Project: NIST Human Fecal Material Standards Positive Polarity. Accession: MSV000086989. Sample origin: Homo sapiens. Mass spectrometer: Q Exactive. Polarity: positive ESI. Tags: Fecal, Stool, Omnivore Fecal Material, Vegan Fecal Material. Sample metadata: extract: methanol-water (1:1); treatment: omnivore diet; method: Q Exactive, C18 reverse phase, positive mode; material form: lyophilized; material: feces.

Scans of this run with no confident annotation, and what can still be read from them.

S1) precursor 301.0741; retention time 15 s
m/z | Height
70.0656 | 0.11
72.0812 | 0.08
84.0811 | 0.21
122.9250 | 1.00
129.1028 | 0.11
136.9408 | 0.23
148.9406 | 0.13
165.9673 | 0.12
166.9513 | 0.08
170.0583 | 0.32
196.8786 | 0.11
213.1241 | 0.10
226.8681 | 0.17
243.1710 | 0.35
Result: Small ions: 84.0811 C5H10N+, 72.0812 C4H10N+, 70.0656 C4H8N+. Commonly read as 84.0811 (lysine or pipecolate immonium), though other structures fit.

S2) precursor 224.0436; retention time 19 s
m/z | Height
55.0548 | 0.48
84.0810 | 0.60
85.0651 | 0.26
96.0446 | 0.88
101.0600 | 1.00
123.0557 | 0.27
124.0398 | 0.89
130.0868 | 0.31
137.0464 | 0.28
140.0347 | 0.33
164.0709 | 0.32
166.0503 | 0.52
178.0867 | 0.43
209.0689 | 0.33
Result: Ion formula probably C7H11KN3O3+. This ion alone may not settle the call.
Annotated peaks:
55.0548 C4H7+
84.0810 C5H10N+
85.0651 C5H9O+
96.0446 C5H6NO+
101.0600 C5H9O2+
123.0557 C6H7N2O+
124.0398 C6H6NO2+
140.0347 C6H6NO3+ loss of CH5KN2

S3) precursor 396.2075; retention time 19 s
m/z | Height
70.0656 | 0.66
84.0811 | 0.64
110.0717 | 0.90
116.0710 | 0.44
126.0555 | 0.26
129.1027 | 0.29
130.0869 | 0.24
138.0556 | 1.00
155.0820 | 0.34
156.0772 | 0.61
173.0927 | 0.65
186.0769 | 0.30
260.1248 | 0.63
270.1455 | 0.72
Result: Small ions: 173.0927 C7H13N2O3+, 156.0772 C6H10N3O2+, 155.0820 C7H11N2O2+, 138.0556 C7H8NO2+, 130.0869 C6H12NO2+, 129.1027 C6H13N2O+, 126.0555 C6H8NO2+, 116.0710 C5H10NO2+, 110.0717 C5H8N3+, 84.0811 C5H10N+, 70.0656 C4H8N+. Commonly read as 110.0717 (histidine immonium), 84.0811 (lysine or pipecolate immonium), 70.0656 (proline immonium), though other structures fit.
